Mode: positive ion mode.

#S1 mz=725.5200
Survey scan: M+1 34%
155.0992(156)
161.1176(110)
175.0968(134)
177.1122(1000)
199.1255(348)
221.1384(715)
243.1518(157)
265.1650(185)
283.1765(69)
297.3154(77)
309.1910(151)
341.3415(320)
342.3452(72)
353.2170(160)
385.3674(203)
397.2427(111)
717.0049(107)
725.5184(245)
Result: Likely multiply charged ion. This ion alone may not settle the call. Retention 5.3 min. Collision energy 23.

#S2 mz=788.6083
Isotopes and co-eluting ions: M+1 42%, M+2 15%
83.0856(95) (C6H11+)
85.1015(85) (C6H13+)
87.0444(105) (C4H7O2+)
89.0597(1000) (C4H9O2+)
117.0912(129) (C6H13O2+)
133.0859(840) (C6H13O3+)
175.0470(63)
177.1124(365) (C8H17O4+)
184.0729(123) (C9H12O4+•)
221.1388(115) (C10H21O5+)
227.2009(269) (C14H27O2+)
228.9632(69)
313.3102(155) (C20H41O2+)
498.2335(65)
623.3347(65)
691.0384(64)
771.5826(271) (C40H83O13+ loss of NH3)
788.6138(326) (C40H86NO13+ precursor)
Result: Likely formula C40H82O13 ([M+NH4]+, ion C40H86NO13+). Retention 5.3 min. Collision energy 23.
Ranked candidates for C40H82O13 [M+NH4]+: CCCCCCCCCCCCCCCCOCCOCCOCCOCCOCCOCCOCCOCCOCCOCCOCCOCCO 0.40; CCCCCCCCC(CCCCCC)COCCOCCOCCOCCOCCOCCOCCOCCOCCOCCOCCOCCO 0.05; CCCCCCCCCCCCC(CC)COCCOCCOCCOCCOCCOCCOCCOCCOCCOCCOCCOCCO 0.03; not listed 0.52

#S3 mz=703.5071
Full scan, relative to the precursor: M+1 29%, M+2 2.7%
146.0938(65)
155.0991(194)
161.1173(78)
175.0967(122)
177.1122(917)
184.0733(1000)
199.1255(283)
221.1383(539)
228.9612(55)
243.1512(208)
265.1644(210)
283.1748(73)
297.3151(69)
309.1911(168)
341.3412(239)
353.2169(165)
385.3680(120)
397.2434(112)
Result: Likely multiply charged ion. This ion alone may not settle the call. Retention 5.3 min. Collision energy 23.

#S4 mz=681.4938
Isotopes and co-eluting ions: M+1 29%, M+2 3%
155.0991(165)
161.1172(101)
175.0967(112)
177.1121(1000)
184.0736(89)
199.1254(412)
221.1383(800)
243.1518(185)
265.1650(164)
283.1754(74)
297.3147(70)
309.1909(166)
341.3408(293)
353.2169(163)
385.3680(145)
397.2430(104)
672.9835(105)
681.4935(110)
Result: Likely multiply charged ion. This ion alone may not settle the call. Retention 5.3 min. Collision energy 23.

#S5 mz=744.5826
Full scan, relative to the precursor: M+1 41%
85.1012(72) (C6H13+)
87.0443(69) (C4H7O2+)
89.0597(937) (C4H9O2+)
117.0911(177) (C6H13O2+)
133.0859(1000) (C6H13O3+)
155.1041(78)
177.1122(338) (C8H17O4+)
184.0737(168) (C9H12O4+•)
202.0892(113)
221.1389(187) (C10H21O5+)
225.2578(111) (C16H33+)
227.2007(98) (C14H27O2+)
313.3092(158) (C20H41O2+)
357.3377(110) (C25H43N+•)
463.4007(76) (C26H55O6+)
542.9497(74)
727.5566(242) (C38H79O12+ loss of NH3)
744.5843(324) (C38H82NO12+ precursor)
Result: [M+NH4]+ of C38H78O12; a weak lead is CCCCCCCCCCCCCCCCOCCOCCOCCOCCOCCOCCOCCOCCOCCOCCOCCO or something close to it. Likely class: Organooxygen compounds. Retention 5.3 min. Collision energy 23.
Ranked candidates for C38H78O12 [M+NH4]+: CCCCCCCCCCCCCCCCOCCOCCOCCOCCOCCOCCOCCOCCOCCOCCOCCO 0.59; not listed 0.41

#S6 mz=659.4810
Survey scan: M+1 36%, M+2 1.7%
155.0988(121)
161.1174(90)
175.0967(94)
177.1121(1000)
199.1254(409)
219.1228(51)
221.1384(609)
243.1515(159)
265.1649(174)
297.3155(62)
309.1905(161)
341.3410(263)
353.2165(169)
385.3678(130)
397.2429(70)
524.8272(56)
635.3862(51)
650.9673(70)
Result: Likely multiply charged ion. This ion alone may not settle the call. Retention 5.3 min. Collision energy 23.

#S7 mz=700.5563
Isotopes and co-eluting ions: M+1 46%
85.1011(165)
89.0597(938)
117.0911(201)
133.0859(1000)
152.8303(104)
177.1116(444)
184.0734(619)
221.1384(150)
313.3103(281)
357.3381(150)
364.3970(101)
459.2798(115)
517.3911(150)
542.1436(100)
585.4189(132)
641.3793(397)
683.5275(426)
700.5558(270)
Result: Formula: undetermined. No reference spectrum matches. Retention 5.4 min. Collision energy 23.

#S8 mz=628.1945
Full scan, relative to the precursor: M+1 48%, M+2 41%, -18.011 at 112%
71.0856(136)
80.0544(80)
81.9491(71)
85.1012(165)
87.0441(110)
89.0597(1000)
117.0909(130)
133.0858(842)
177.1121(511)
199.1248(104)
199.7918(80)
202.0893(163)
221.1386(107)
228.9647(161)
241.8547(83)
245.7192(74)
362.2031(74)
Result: Formula: undetermined. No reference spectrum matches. Retention 5.4 min. Collision energy 23.

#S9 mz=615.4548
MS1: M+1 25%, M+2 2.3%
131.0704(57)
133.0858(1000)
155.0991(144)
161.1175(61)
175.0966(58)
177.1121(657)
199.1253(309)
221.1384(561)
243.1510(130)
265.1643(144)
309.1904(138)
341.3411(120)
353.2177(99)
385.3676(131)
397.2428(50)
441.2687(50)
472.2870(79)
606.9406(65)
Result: Likely multiply charged ion. This ion alone may not settle the call. Retention 5.4 min. Collision energy 23.

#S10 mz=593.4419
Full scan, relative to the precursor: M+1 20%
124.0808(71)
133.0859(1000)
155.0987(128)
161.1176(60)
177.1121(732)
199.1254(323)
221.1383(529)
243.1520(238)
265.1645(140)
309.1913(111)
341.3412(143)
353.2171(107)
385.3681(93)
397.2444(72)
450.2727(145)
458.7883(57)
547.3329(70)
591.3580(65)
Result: Likely multiply charged ion. This ion alone may not settle the call. Retention 5.4 min. Collision energy 23.

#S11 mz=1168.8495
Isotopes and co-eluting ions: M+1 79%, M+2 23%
133.0859(1000) (C6H13O3+)
175.0964(149) (C8H15O4+)
177.1123(466) (C8H17O4+)
202.0892(256)
265.1652(148) (C12H25O6+)
297.3134(148)
358.1691(153)
503.9943(141)
699.0906(135)
798.9523(142)
1168.8458(541) (C58H122NO21+ precursor)
Result: Likely formula C58H118O21 ([M+NH4]+, ion C58H122NO21+). Retention 5.4 min. Collision energy 23.
Ranked candidates for C58H118O21 [M+NH4]+: CCCCCCCCCCCCCCCCCCOCCOCCOCCOCCOCCOCCOCCOCCOCCOCCOCCOCCOCCOCCOCCOCCOCCOCCOCCOCCO 0.46; not listed 0.54

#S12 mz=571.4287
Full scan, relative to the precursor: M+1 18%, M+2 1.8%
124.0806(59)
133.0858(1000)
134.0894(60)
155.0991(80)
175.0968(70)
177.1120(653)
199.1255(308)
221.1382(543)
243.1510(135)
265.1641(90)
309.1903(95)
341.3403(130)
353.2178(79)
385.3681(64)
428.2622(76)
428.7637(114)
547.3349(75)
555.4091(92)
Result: Likely multiply charged ion. This ion alone may not settle the call. Retention 5.4 min. Collision energy 23.

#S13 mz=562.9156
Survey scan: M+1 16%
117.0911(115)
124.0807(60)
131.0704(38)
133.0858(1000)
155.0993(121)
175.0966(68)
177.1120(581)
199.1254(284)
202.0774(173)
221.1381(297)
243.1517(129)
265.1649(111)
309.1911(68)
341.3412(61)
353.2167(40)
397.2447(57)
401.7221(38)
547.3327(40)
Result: Formula: undetermined. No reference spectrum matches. Retention 5.4 min. Collision energy 23.

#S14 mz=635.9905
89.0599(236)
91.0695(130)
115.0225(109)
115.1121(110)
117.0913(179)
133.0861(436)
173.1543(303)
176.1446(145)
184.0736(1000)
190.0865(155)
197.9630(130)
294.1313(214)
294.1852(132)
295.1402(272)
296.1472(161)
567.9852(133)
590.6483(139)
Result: Formula: undetermined. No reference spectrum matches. The spectrum may be mixed. Retention 5.5 min. Collision energy 23.

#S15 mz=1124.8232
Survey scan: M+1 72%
117.0913(298) (C6H13O2+)
122.9705(98)
131.0708(125) (C6H11O3+)
133.0860(1000) (C6H13O3+)
161.1184(132)
177.1122(492) (C8H17O4+)
385.3675(117) (C24H49O3+)
761.2177(92)
1107.8035(120)
1124.8236(551) (C56H118NO20+ precursor)
Result: Ion formula probably C56H118NO20+. Retention 5.5 min. Collision energy 23.
Ranked candidates for C56H114O20 [M+NH4]+: CCCCCCCCCCCCCCCCCCOCCOCCOCCOCCOCCOCCOCCOCCOCCOCCOCCOCCOCCOCCOCCOCCOCCOCCOCCO 0.45; not listed 0.55

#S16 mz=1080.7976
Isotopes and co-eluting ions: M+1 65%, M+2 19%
117.0908(280) (C6H13O2+)
131.0704(97) (C6H11O3+)
133.0860(1000) (C6H13O3+)
161.1176(78) (C8H17O3+)
175.0965(114) (C8H15O4+)
177.1121(429) (C8H17O4+)
221.1390(147) (C10H21O5+)
265.1643(53) (C12H25O6+)
341.3422(96) (C22H45O2+)
385.3676(104) (C24H49O3+)
506.7979(51)
781.1646(48)
846.3252(40)
927.0430(44)
993.2632(47)
1063.7700(124) (C54H111O19+ loss of NH3)
1063.9103(49)
1080.7997(529) (C54H114NO19+ precursor)
Result: Likely formula C54H110O19 ([M+NH4]+, ion C54H114NO19+). Likely class: Organooxygen compounds. Retention 5.5 min. Collision energy 23.
Ranked candidates for C54H110O19 [M+NH4]+: CCCCCCCCCCCCCCCCCCOCCOCCOCCOCCOCCOCCOCCOCCOCCOCCOCCOCCOCCOCCOCCOCCOCCOCCO 0.50; not listed 0.50

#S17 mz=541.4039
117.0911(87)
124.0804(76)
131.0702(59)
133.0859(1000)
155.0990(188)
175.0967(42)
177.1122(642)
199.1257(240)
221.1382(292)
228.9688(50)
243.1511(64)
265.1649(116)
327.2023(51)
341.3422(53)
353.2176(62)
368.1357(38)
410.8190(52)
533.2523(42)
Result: Formula: undetermined. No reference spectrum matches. The spectrum may be mixed. Retention 5.5 min. Collision energy 23.

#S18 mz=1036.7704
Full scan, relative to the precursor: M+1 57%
117.0911(222) (C6H13O2+)
131.0703(85) (C6H11O3+)
133.0859(1000) (C6H13O3+)
143.9718(43)
161.1171(67) (C8H17O3+)
175.0966(83) (C8H15O4+)
177.1122(386) (C8H17O4+)
221.1384(146) (C10H21O5+)
265.1642(83) (C12H25O6+)
297.3147(56) (C20H41O+)
309.1914(46) (C14H29O7+)
341.3414(138) (C22H45O2+)
374.8821(50)
385.3678(74) (C24H49O3+)
538.7319(43)
851.6165(46)
1019.7444(199) (C52H107O18+ loss of NH3)
1036.7688(665) (C52H110NO18+ precursor)
Result: [M+NH4]+ of C52H106O18; a weak lead is CCCCCCCCCCCCCCCCCCOCCOCCOCCOCCOCCOCCOCCOCCOCCOCCOCCOCCOCCOCCOCCOCCOCCO or something close to it. Retention 5.5 min. Collision energy 23.
Ranked candidates for C52H106O18 [M+NH4]+: CCCCCCCCCCCCCCCCCCOCCOCCOCCOCCOCCOCCOCCOCCOCCOCCOCCOCCOCCOCCOCCOCCOCCO 0.33; not listed 0.67

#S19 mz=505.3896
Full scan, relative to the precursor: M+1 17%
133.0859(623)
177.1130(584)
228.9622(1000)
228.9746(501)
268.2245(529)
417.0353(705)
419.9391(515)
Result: Likely multiply charged ion. This ion alone may not settle the call. Retention 5.5 min. Collision energy 23.

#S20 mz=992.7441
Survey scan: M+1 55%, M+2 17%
111.1169(69) (C8H15+)
117.0909(208) (C6H13O2+)
125.1324(40) (C9H17+)
131.0704(87) (C6H11O3+)
133.0859(1000) (C6H13O3+)
175.0964(67) (C8H15O4+)
177.1121(449) (C8H17O4+)
219.1231(48) (C10H19O5+)
221.1392(92) (C10H21O5+)
221.1992(33)
265.1648(69) (C12H25O6+)
297.3156(48) (C20H41O+)
309.1919(72)
341.3417(124) (C22H45O2+)
353.2177(33)
385.3672(102) (C24H49O3+)
975.7172(189) (C50H103O17+ loss of NH3)
992.7440(551) (C50H106NO17+ precursor)
Result: Likely formula C50H102O17 ([M+NH4]+, ion C50H106NO17+). Retention 5.5 min. Collision energy 23.
Ranked candidates for C50H102O17 [M+NH4]+: CCCCCCCCCCCCCCCCCCOCCOCCOCCOCCOCCOCCOCCOCCOCCOCCOCCOCCOCCOCCOCCOCCO 0.26; CC(C)CCCCCCCCCCCCCCCOCCOCCOCCOCCOCCOCCOCCOCCOCCOCCOCCOCCOCCOCCOCCOCCO 0.03; not listed 0.71

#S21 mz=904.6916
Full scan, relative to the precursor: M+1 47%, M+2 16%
97.1013(74) (C7H13+)
111.1169(65) (C8H15+)
117.0908(204) (C6H13O2+)
131.0701(93) (C6H11O3+)
133.0858(1000) (C6H13O3+)
161.1173(60) (C8H17O3+)
175.0970(57) (C8H15O4+)
177.1120(381) (C8H17O4+)
202.0894(30)
221.1385(137) (C10H21O5+)
253.2888(40)
265.1648(68) (C12H25O6+)
297.3159(61) (C20H41O+)
309.1912(43) (C14H29O7+)
341.3413(154) (C22H45O2+)
385.3674(81) (C24H49O3+)
887.6637(204) (C46H95O15+ loss of NH3)
904.6924(469) (C46H98NO15+ precursor)
Result: [M+NH4]+ of C46H94O15; a weak lead is CCCCCCCCCCCCCCCCCCOCCOCCOCCOCCOCCOCCOCCOCCOCCOCCOCCOCCOCCOCCO or something close to it. Retention 5.6 min. Collision energy 23.
Ranked candidates for C46H94O15 [M+NH4]+: CCCCCCCCCCCCCCCCCCOCCOCCOCCOCCOCCOCCOCCOCCOCCOCCOCCOCCOCCOCCO 0.57; not listed 0.43

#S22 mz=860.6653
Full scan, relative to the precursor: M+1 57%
97.1010(92) (C7H13+)
117.0909(169) (C6H13O2+)
125.1326(55) (C9H17+)
131.0704(78) (C6H11O3+)
133.0859(1000) (C6H13O3+)
161.1171(51) (C8H17O3+)
175.0968(72) (C8H15O4+)
177.1120(445) (C8H17O4+)
184.0733(134) (C9H12O4+•)
221.1384(134) (C10H21O5+)
265.1649(71) (C12H25O6+)
297.3155(60) (C20H41O+)
309.1910(55) (C14H29O7+)
341.3418(164) (C22H45O2+)
353.2171(45) (C16H33O8+)
385.3675(100) (C24H49O3+)
843.6373(218) (C44H91O14+ loss of NH3)
860.6741(483) (C44H94NO14+ precursor)
Result: [M+NH4]+ of C44H90O14; a weak lead is CCCCCCCCCCCCCCCCCCOCCOCCOCCOCCOCCOCCOCCOCCOCCOCCOCCOCCOCCO or something close to it. Likely class: Organooxygen compounds. Retention 5.6 min. Collision energy 23.
Ranked candidates for C44H90O14 [M+NH4]+: CCCCCCCCCCCCCCCCCCOCCOCCOCCOCCOCCOCCOCCOCCOCCOCCOCCOCCOCCO 0.51; not listed 0.49

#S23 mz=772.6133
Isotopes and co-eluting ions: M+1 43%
85.1012(123) (C6H13+)
87.0441(110) (C4H7O2+)
89.0597(956) (C4H9O2+)
97.1012(91) (C7H13+)
111.1170(69) (C8H15+)
117.0908(157) (C6H13O2+)
131.0704(84) (C6H11O3+)
133.0859(1000) (C6H13O3+)
177.1121(524) (C8H17O4+)
184.0734(105) (C9H12O4+•)
221.1380(158) (C10H21O5+)
265.1650(83) (C12H25O6+)
341.3407(233) (C22H45O2+)
385.3673(131) (C24H49O3+)
503.3061(98) (C22H47O12+)
713.4374(65)
755.5873(330) (C40H83O12+ loss of NH3)
772.6121(447) (C40H86NO12+ precursor)
Result: [M+NH4]+ of C40H82O12; a weak lead is CCCCCCCCCCCCCCCCCCOCCOCCOCCOCCOCCOCCOCCOCCOCCOCCOCCO or something close to it. Likely class: Organooxygen compounds. Retention 5.7 min. Collision energy 23.
Ranked candidates for C40H82O12 [M+NH4]+: CCCCCCCCCCCCCCCCCCOCCOCCOCCOCCOCCOCCOCCOCCOCCOCCOCCO 0.50; not listed 0.50

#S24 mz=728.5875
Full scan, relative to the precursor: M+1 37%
83.0856(62) (C6H11+)
85.1011(166) (C6H13+)
87.0440(66) (C4H7O2+)
89.0596(945)
111.1170(79) (C8H15+)
117.0912(123) (C6H13O2+)
133.0858(1000)
177.1121(406)
184.0734(224) (C9H12O4+•)
202.0775(238)
221.1387(151)
265.1646(77) (C12H25O6+)
297.3156(55) (C20H41O+)
341.3411(147) (C22H45O2+)
385.3681(144) (C24H49O3+)
459.2789(131) (C20H43O11+)
711.5596(498) (C38H79O11+ loss of NH3)
728.5894(375) (C38H82NO11+ precursor)
Result: [M+NH4]+ of C38H78O11; a weak lead is CCCCCCCCCCCCCCCCCCOCCOCCOCCOCCOCCOCCOCCOCCOCCOCCO or something close to it. Likely class: Organooxygen compounds. Retention 5.7 min. Collision energy 23.
Ranked candidates for C38H78O11 [M+NH4]+: CCCCCCCCCCCCCCCCCCOCCOCCOCCOCCOCCOCCOCCOCCOCCOCCO 0.51; not listed 0.49

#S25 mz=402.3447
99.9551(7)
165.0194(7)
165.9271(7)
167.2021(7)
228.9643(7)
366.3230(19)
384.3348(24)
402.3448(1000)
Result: The ion is C27H45O2+. The selected precursor is its M+1 isotope peak. The spectrum may be mixed. Retention 5.7 min. Collision energy 23.

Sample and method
Source: Homo sapiens
Instrument: Thermo Orbitrap Exploris 240
Material: cultured fibroblast cells
Time: 24 hours post infection
Strain: HFF-hTERT fibroblasts
Treatment: mock infection
Sample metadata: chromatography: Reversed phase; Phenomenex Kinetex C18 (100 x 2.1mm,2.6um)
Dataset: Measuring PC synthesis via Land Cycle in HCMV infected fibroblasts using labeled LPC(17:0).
